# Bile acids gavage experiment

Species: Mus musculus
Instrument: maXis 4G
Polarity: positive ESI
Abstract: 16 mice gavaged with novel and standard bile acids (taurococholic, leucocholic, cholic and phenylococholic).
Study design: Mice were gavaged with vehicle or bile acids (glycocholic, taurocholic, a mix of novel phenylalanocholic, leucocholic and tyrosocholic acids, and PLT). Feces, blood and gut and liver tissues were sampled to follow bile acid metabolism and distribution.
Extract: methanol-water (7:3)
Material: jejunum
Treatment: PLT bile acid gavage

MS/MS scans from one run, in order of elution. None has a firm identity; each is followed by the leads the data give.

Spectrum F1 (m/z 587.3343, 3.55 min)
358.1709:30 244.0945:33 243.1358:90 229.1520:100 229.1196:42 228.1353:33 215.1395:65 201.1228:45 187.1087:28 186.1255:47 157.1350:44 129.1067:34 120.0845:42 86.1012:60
Small ions: 157.1350 C8H17N2O+.

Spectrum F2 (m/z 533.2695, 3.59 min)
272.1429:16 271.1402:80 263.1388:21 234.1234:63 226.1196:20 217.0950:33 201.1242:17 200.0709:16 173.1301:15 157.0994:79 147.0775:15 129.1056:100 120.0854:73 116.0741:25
The ion is C25H37N6O7+.

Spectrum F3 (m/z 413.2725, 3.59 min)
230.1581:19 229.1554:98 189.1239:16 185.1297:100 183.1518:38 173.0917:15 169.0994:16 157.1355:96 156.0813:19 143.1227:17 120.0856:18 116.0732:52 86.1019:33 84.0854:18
Tentative composition C20H37N4O5+.

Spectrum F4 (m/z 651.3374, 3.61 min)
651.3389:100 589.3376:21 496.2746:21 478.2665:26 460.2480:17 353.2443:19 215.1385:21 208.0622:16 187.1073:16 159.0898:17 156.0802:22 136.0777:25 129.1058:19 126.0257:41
Tentative composition C31H48N5O10+. What was isolated is the M+1 isotope of that ion. (p = 0.52)

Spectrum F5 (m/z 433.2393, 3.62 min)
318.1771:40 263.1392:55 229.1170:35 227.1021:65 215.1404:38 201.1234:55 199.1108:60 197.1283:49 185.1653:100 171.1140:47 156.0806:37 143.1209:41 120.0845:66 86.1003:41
Small ions: 156.0806 C11H10N+.

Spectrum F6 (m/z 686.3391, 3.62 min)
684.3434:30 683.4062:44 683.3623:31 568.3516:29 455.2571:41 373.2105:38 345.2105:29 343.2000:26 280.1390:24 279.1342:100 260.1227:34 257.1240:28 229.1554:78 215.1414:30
No annotation.

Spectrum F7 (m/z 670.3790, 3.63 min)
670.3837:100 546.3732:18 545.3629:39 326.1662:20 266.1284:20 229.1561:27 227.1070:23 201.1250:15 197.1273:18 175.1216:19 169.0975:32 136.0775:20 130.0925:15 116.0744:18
No annotation.

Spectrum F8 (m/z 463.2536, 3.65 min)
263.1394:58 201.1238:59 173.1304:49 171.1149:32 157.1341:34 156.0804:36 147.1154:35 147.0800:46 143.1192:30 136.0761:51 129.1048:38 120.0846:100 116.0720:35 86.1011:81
Small ions: 156.0804 C11H10N+, 143.1192 C7H15N2O+.
